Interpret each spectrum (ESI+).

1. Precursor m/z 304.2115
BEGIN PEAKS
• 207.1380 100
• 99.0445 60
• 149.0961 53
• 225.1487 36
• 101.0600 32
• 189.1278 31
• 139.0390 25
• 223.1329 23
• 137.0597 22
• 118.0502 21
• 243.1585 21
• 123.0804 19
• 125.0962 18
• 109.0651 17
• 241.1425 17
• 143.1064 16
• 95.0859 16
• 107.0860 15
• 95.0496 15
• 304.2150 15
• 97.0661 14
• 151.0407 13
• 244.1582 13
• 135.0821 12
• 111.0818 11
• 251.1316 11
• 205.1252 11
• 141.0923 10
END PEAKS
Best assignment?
Candidate ion formulas, none certain: C15H30NO5+, score 0.80. Assuming C15H30NO5+: main product ions: 225.1487 C13H21O3+, 223.1329 C13H19O3+, 207.1380 C13H19O2+, 189.1278 C13H17O+, 149.0961 C10H13O+, 143.1064 C8H15O2+, 139.0390 C7H7O3+, 137.0597 C8H9O2+, 125.0962 C8H13O+, 123.0804 C8H11O+, 118.0502 C4H8NO3+, 109.0651 C7H9O+, 107.0860 C8H11+, 101.0600 C5H9O2+, 99.0445 C5H7O2+, 95.0859 C7H11+, 95.0496 C6H7O+. Retention 2.0 min.

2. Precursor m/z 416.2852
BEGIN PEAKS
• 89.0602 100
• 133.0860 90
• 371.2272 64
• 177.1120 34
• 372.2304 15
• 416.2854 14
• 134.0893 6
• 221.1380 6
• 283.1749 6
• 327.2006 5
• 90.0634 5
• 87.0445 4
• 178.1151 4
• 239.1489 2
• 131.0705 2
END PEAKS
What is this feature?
Ion C18H42NO9+, likely [M+NH4]+ of C18H38O9; structure open. Retention 2.0 min.
Assigned peaks: 416.2854: C18H42NO9+ precursor; 371.2272: C16H35O9+; 283.1749: C12H27O7+; 221.1380: C10H21O5+; 177.1120: C8H17O4+; 133.0860: C6H13O3+; 89.0602: C4H9O2+
Chance of each structure for C18H38O9 [M+NH4]+: 3,6,9,12,15,18,21,24-octaoxahexacosan-1-ol, CCOCCOCCOCCOCCOCCOCCOCCOCCO: 41%; other: 59%

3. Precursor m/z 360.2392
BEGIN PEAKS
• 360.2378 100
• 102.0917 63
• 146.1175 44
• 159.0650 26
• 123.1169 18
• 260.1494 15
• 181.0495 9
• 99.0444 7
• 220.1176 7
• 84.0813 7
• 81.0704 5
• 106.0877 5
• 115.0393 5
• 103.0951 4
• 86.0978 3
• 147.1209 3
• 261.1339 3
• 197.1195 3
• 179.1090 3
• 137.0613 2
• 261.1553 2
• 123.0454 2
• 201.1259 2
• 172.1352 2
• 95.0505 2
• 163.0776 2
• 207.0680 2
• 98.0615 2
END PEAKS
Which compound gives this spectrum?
Low-mass fragments fit 146.1175 C7H16NO2+, 123.1169 C9H15+, 115.0393 C5H7O3+, 102.0917 C5H12NO+, 99.0444 C5H7O2+, 84.0813 C5H10N+, 81.0704 C6H9+. Retention 2.0 min.

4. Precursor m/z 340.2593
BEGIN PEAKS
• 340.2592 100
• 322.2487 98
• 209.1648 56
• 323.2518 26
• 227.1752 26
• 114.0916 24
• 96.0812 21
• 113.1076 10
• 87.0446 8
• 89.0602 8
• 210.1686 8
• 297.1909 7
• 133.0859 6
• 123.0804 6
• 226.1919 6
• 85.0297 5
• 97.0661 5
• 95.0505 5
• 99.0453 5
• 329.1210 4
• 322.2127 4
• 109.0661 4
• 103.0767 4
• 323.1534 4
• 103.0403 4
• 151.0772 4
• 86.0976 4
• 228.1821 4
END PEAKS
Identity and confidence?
[M+H]+ of C18H33N3O3, probably O=C1CCCCCNC(=O)CCCCCNC(=O)CCCCCN1. Retention 2.0 min.
Assigned peaks: 340.2592: C18H34N3O3+ precursor; 322.2487: C18H32N3O2+; 227.1752: C12H23N2O2+; 226.1919: C12H24N3O+; 209.1648: C12H21N2O+; 123.0804: C8H11O+; 114.0916: C6H12NO+; 113.1076: C6H13N2+; 96.0812: C6H10N+; 87.0446: C4H7O2+
Chance of each structure for C18H33N3O3 [M+H]+: O=C1CCCCCNC(=O)CCCCCNC(=O)CCCCCN1: 71%; other: 29%

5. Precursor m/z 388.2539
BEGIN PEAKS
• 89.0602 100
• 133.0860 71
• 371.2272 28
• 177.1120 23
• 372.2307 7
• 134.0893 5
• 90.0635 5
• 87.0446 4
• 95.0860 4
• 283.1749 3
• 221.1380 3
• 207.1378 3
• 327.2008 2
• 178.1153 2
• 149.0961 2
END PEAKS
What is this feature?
[M+NH4]+ of C16H34O9, probably Octaethylene glycol, OCCOCCOCCOCCOCCOCCOCCOCCO. Retention 2.0 min.
Assigned peaks: 371.2272: C16H35O9+; 177.1120: C8H17O4+ (piece *CCOCCOCCOCCO); 133.0860: C6H13O3+ (piece *CCOCCOCCO); 89.0602: C4H9O2+ (piece *CCOCCO)
Chance of each structure for C16H34O9 [M+NH4]+: Octaethylene glycol, OCCOCCOCCOCCOCCOCCOCCOCCO: 90%; other: 10%

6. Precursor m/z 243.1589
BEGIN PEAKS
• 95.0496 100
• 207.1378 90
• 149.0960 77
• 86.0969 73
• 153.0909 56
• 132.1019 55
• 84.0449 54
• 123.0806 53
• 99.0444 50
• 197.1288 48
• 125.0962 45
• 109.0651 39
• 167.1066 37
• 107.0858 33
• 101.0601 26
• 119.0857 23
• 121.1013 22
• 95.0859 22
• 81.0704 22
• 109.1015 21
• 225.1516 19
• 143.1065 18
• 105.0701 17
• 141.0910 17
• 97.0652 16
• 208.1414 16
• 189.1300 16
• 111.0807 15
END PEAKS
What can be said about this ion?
Mass differences fit 2 H2O to 207.1378. Low-mass fragments fit 143.1065 C8H15O2+, 141.0910 C8H13O2+, 125.0962 C8H13O+, 123.0806 C8H11O+, 121.1013 C9H13+, 111.0807 C7H11O+, 109.1015 C8H13+, 109.0651 C7H9O+, 107.0858 C8H11+, 101.0601 C5H9O2+, 99.0444 C5H7O2+, 97.0652 C6H9O+, 95.0859 C7H11+, 95.0496 C6H7O+, 86.0969 C5H12N+, 81.0704 C6H9+. Retention 2.0 min.

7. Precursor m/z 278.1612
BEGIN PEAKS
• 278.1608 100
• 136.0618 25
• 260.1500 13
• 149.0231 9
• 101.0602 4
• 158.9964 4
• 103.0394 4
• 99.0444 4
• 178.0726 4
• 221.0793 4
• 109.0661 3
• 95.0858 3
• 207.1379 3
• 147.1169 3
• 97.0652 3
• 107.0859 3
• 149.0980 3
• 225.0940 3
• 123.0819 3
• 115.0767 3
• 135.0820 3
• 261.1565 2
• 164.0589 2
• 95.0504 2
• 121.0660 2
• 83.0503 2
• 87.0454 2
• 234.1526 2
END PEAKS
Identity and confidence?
Low-mass fragments fit 147.1169 C11H15+, 136.0618 C5H6N5+, 107.0859 C8H11+, 103.0394 C4H7O3+, 101.0602 C5H9O2+, 99.0444 C5H7O2+, 97.0652 C6H9O+, 95.0858 C7H11+. Retention 2.0 min.

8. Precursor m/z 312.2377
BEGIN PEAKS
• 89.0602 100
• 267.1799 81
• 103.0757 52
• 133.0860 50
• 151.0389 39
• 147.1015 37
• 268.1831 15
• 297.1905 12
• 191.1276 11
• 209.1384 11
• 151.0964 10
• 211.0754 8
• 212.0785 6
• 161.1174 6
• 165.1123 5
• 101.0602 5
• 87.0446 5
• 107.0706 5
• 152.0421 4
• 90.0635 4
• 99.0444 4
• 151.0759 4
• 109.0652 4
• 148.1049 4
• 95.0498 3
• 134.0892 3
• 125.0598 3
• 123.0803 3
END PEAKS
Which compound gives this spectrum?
Ion C14H34NO6+, likely [M+NH4]+ of C14H30O6; structure open. Retention 2.0 min.
Assigned peaks: 267.1799: C12H27O6+; 209.1384: C9H21O5+; 165.1123: C7H17O4+; 161.1174: C8H17O3+; 151.0964: C6H15O4+; 147.1015: C7H15O3+; 133.0860: C6H13O3+; 107.0706: C4H11O3+; 103.0757: C5H11O2+; 101.0602: C5H9O2+; 99.0444: C5H7O2+; 89.0602: C4H9O2+; 87.0446: C4H7O2+

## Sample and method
Source given for the study: environmental samples
MS platform: Q-Exactive
Preparation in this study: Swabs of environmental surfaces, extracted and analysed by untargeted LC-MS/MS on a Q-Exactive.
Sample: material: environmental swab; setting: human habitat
Title: MS Human Habitat Group 2
